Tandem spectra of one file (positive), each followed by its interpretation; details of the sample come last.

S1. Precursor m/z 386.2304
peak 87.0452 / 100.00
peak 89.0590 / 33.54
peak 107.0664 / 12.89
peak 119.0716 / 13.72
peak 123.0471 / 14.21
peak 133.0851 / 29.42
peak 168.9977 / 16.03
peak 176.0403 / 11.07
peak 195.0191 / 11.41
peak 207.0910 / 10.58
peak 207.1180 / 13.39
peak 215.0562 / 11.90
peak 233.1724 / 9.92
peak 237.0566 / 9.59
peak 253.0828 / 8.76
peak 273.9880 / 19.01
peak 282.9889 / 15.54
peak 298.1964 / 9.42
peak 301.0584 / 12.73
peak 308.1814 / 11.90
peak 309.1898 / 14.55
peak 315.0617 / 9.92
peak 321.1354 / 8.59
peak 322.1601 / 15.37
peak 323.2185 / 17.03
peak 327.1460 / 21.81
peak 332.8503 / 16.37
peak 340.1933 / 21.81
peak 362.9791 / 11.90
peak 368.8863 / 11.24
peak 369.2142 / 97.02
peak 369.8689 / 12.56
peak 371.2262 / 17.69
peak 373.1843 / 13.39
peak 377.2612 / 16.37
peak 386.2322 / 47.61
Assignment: Mass differences fit C6H6 to 308.1814. Low-mass fragments fit 89.0590 C4H9O2+, 87.0452 C4H7O2+. RT = 2.8 min

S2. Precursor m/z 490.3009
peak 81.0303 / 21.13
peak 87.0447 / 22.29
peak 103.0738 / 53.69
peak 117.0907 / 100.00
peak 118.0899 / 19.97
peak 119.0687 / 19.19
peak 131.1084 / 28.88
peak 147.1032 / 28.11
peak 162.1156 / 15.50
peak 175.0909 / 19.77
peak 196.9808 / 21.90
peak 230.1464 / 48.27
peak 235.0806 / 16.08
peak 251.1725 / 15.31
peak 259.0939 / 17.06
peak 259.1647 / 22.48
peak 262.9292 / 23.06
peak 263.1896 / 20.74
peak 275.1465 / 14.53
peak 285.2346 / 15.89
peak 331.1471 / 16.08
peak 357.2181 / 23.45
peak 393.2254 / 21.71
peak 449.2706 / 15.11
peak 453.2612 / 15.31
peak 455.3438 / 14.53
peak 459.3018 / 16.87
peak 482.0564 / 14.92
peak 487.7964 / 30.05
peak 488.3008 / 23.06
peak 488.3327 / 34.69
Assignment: Low-mass fragments fit 131.1084 C7H15O2+, 119.0687 C5H11O3+, 87.0447 C4H7O2+. RT = 5.9 min

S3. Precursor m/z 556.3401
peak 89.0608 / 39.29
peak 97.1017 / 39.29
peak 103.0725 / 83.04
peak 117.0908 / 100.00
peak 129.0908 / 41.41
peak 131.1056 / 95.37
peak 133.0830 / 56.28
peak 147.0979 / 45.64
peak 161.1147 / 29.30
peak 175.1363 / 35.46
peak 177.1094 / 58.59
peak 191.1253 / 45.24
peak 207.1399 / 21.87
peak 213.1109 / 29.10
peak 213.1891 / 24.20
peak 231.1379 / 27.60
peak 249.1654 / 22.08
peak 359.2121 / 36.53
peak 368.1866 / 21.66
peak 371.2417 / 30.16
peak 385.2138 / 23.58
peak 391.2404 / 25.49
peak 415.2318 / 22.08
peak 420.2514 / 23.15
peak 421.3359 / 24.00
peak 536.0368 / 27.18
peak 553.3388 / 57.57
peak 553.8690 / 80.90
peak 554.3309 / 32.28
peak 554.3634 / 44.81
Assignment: Low-mass fragments fit 97.1017 C7H13+, 89.0608 C4H9O2+. RT = 5.8 min

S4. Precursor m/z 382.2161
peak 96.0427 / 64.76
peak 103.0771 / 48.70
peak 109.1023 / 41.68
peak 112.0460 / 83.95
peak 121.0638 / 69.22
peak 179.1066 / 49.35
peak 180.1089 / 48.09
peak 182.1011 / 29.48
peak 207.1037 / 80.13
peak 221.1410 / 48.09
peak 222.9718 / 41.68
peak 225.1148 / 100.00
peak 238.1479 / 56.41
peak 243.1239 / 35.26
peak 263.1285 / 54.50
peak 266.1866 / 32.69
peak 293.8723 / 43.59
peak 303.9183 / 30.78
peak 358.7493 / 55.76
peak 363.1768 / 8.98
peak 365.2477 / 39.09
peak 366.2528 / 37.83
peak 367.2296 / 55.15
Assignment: Low-mass fragments fit 109.1023 C8H13+, 103.0771 C5H11O2+. RT = 4.1 min

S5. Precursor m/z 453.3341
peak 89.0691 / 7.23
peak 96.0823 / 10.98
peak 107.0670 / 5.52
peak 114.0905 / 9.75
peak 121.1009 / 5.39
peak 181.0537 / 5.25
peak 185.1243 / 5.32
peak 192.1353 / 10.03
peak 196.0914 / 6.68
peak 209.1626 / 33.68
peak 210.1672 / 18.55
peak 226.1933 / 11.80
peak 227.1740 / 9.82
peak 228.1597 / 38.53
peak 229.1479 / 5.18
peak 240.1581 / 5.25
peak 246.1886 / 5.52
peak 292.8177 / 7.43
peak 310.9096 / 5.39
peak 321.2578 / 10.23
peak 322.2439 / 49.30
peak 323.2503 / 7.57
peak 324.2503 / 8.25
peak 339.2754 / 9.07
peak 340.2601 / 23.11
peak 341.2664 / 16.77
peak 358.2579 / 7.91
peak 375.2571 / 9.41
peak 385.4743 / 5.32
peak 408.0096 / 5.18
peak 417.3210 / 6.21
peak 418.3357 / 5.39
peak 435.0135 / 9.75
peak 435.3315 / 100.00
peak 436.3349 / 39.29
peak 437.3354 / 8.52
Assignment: Low-mass fragments fit 96.0823 C6H10N+, 89.0691 C3H9N2O+. RT = 2.8 min

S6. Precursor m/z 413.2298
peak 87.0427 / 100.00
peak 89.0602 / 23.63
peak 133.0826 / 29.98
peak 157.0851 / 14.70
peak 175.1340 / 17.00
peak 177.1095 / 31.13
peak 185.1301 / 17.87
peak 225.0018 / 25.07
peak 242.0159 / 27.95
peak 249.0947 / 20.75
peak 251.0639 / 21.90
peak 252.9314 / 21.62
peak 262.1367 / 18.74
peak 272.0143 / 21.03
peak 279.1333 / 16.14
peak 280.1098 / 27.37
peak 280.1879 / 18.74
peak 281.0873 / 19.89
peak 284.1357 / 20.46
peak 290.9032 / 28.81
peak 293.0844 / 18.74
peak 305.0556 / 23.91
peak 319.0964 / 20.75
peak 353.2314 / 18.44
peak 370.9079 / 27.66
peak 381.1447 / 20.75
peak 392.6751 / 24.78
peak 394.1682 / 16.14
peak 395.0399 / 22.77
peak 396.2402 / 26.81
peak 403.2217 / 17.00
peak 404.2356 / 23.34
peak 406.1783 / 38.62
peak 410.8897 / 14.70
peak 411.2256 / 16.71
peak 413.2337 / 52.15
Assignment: Low-mass fragments fit 89.0602 C4H9O2+, 87.0427 C4H7O2+. RT = 2.9 min

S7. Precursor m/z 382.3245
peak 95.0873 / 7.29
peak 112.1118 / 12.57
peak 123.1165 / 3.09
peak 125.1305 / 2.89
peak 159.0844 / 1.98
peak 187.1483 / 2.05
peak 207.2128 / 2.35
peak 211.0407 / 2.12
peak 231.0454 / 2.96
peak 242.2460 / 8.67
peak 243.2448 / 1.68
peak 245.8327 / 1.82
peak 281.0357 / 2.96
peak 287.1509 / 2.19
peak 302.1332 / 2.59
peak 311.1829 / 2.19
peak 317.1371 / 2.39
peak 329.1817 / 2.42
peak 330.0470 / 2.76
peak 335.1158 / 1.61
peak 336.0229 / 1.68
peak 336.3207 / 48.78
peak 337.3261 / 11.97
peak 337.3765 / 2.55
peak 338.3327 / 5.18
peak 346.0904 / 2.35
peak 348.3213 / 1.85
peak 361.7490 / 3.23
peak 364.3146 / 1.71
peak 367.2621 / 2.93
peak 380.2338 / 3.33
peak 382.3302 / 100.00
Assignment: Mass differences fit CO2 to 338.3327, CH2O2 to 336.3207. Low-mass fragments fit 112.1118 C7H14N+, 95.0873 C7H11+. RT = 6.8 min

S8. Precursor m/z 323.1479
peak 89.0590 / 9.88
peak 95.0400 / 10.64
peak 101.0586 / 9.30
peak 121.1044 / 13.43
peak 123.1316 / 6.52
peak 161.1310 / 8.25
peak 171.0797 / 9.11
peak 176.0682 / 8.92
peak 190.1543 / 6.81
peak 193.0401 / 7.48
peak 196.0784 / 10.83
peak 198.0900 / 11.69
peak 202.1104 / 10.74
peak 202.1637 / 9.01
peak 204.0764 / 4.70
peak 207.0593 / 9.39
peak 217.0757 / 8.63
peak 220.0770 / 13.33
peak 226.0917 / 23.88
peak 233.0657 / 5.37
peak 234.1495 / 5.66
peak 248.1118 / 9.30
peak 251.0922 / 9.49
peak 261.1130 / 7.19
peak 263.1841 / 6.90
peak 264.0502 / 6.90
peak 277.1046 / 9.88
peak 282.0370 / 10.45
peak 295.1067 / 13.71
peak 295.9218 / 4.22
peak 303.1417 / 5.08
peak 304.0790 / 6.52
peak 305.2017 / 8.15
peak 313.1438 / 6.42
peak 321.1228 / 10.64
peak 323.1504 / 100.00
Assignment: Mass differences fit HF to 303.1417, C2H6O to 277.1046. Low-mass fragments fit 89.0590 C4H9O2+. RT = 2.7 min

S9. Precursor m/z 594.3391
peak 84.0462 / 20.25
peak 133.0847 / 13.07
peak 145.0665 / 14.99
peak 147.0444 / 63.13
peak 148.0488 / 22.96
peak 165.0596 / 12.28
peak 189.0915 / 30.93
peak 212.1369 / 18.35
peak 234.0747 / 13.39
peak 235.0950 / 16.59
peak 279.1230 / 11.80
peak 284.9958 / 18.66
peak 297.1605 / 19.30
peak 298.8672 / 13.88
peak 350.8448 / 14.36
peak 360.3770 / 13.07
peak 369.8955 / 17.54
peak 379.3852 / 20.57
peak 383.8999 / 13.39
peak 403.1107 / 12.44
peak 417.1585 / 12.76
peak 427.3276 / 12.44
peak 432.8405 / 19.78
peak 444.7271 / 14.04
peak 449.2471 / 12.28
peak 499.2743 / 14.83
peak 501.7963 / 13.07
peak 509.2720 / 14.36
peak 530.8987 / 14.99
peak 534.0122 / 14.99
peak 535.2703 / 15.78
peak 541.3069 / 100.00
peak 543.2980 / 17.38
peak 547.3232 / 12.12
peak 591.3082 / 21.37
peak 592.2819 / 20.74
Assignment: Mass differences fit C3H9N to 535.2703. Low-mass fragments fit 84.0462 C4H6NO+. RT = 3.1 min

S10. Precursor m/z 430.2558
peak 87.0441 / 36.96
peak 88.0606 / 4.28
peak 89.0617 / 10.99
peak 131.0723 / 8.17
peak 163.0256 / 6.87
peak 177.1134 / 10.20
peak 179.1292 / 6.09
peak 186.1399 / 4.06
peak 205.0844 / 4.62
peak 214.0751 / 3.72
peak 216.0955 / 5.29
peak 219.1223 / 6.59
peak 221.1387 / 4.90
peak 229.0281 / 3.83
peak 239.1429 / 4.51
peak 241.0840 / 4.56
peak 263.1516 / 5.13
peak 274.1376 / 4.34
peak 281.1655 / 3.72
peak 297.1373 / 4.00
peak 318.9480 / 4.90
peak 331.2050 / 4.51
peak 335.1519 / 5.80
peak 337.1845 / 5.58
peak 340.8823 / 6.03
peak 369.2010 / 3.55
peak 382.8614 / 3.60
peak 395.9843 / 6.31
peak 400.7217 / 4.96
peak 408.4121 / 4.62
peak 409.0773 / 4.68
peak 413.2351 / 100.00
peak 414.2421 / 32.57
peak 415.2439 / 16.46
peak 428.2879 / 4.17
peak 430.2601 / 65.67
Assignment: Low-mass fragments fit 87.0441 C4H7O2+. Formula candidates: C25H36NO5+ (70% of fragment height). RT = 2.9 min

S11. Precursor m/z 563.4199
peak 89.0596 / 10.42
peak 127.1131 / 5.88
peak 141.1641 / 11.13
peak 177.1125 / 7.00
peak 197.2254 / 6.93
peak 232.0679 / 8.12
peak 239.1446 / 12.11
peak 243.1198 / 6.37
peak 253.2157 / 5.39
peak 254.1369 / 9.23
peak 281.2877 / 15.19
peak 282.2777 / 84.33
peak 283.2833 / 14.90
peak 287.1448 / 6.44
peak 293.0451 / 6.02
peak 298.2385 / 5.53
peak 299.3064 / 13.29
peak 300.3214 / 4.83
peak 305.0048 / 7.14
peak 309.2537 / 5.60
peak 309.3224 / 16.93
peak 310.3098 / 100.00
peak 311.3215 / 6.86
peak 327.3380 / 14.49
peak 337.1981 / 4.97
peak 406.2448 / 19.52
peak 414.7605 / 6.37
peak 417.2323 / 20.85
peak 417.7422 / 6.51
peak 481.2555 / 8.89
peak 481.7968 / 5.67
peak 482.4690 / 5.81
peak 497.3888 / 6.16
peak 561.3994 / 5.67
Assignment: Low-mass fragments fit 141.1641 C10H21+, 89.0596 C4H9O2+. RT = 8.8 min

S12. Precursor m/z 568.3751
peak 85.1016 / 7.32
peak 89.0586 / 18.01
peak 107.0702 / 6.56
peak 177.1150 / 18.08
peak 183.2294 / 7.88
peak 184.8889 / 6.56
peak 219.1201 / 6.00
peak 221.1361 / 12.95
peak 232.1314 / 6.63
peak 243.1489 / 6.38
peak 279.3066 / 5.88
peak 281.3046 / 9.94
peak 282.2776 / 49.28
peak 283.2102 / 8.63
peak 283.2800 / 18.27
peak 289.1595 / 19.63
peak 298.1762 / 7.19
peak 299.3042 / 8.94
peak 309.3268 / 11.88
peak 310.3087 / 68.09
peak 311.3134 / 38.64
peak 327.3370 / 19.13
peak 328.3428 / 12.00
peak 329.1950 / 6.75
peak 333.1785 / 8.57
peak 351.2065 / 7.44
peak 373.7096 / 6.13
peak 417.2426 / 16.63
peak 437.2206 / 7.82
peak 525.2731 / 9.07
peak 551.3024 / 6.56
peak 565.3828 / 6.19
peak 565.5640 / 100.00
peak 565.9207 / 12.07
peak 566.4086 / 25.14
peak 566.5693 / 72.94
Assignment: Low-mass fragments fit 89.0586 C4H9O2+, 85.1016 C6H13+. RT = 8.7 min

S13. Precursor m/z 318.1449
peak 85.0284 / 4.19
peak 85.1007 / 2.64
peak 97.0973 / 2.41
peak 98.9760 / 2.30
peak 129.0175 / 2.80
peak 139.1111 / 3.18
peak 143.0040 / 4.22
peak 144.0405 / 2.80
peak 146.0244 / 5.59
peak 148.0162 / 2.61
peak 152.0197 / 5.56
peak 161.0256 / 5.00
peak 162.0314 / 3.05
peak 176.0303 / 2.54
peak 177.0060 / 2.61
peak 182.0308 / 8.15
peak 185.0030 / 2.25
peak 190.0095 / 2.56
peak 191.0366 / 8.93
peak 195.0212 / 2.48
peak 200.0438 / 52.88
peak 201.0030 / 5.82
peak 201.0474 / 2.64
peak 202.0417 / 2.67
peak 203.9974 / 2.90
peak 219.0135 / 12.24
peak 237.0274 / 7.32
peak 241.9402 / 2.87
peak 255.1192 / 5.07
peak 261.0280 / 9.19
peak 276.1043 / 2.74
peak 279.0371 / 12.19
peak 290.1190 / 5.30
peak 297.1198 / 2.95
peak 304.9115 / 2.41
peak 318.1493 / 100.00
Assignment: Formula candidates: C16H20N3O4+ (49% of fragment height). RT = 4.5 min

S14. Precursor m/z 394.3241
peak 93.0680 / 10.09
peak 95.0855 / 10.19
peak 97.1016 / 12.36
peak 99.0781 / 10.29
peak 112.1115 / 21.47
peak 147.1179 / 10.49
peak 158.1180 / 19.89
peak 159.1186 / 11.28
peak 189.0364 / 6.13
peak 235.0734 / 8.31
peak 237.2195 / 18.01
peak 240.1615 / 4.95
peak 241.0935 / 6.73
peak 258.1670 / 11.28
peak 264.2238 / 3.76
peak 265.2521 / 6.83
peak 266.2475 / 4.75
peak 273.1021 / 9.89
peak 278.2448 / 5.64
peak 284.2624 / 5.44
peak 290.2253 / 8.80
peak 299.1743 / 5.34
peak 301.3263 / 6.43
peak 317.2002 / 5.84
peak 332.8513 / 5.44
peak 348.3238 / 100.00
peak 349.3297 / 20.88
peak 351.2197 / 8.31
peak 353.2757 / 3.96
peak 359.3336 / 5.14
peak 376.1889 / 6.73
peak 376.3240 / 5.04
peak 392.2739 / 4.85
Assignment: Low-mass fragments fit 112.1115 C7H14N+, 97.1016 C7H13+. RT = 6.7 min

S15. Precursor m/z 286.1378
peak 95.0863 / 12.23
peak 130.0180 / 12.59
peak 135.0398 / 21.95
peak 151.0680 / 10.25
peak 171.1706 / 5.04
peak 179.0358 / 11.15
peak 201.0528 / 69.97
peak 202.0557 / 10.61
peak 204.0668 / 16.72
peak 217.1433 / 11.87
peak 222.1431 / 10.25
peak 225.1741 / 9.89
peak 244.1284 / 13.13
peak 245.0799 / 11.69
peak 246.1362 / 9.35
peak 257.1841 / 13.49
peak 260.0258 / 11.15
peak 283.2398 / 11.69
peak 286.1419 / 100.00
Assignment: Mass differences fit C2H2O to 244.1284. Low-mass fragments fit 95.0863 C7H11+. RT = 5.0 min

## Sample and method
Source: Homo sapiens
Acquired on: maXis
Preparation in this study: Skin swabbed with moist swab (50% ethanol), extracted in ethanol-water 1:1, internal standards sulfadimethoxine and sulfachloropyridazine; reverse phase C18, ESI positive, maXis QTOF.
Sample: extract: ethanol-water 1:1; clinical group: healthy; material: facial skin swab; method: C18 reverse phase, ESI positive, maXis
Dataset: Shiseido skin samples
Tags: skin, beauty products
Accession: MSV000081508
